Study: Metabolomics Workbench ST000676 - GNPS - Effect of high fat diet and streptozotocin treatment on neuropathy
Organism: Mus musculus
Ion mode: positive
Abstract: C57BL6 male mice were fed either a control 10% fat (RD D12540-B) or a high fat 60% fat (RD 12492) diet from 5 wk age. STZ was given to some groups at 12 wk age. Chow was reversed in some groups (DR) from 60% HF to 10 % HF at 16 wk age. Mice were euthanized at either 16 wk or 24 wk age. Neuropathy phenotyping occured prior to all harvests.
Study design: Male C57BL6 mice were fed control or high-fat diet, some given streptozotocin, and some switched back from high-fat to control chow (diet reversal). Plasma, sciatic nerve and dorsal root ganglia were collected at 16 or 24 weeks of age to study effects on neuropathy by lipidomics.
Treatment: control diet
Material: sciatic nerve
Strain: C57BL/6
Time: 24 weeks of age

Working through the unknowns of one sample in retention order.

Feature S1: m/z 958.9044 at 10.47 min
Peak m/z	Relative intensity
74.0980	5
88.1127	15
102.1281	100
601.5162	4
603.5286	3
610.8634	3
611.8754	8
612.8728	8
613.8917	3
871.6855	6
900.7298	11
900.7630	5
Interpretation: Low-mass fragments fit 102.1281 C6H16N+, 88.1127 C5H14N+.

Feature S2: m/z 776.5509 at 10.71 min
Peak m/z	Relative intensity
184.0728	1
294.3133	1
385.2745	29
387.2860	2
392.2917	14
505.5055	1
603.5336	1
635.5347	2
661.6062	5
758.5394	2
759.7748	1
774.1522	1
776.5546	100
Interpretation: Tentatively the lipid PE O-40:7 (C45H78NO7P, [M+H]+). (p = 0.50).
Annotated peaks: 184.0728 = C5H15NO4P+ | 294.3133 = C20H40N+ | 776.5546 = precursor

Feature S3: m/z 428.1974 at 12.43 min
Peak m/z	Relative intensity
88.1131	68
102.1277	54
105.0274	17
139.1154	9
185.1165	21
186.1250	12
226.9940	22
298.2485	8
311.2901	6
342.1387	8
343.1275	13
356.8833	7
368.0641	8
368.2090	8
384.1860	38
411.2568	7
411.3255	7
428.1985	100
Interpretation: Low-mass fragments fit 102.1277 C6H16N+, 88.1131 C5H14N+.
